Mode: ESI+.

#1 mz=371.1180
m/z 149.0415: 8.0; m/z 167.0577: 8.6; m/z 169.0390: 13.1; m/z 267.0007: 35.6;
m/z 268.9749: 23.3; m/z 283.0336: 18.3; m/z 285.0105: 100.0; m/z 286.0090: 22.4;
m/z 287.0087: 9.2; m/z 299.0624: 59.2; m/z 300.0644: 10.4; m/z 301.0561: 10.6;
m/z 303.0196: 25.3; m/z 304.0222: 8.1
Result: Reads as siloxane background ion. Confidence 0.95. Retention 11.4 min.

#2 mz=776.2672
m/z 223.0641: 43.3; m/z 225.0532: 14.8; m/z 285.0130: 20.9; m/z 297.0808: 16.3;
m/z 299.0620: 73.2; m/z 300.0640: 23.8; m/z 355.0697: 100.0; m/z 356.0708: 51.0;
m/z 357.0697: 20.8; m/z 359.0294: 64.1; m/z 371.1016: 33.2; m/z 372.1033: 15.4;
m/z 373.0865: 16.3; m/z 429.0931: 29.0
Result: Reads as siloxane background ion. This scan alone may not settle the call. Confidence 0.90. Retention 13.5 min.

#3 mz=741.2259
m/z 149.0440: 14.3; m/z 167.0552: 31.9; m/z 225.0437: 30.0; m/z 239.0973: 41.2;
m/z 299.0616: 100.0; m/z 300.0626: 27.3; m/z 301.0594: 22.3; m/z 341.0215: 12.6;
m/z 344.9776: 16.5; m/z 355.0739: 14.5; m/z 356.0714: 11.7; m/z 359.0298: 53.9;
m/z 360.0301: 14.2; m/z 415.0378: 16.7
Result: Reads as siloxane background ion. Confidence 0.95. Retention 13.5 min.

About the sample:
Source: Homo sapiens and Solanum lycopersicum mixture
Acquired on: maXis
Extract: 70/30 methanol/water, SPE Oasis HLB
Material: mixture of human serum (NIST SRM 1950), human fecal extracts and tomato seedling extract
Serum percent: 25
Study: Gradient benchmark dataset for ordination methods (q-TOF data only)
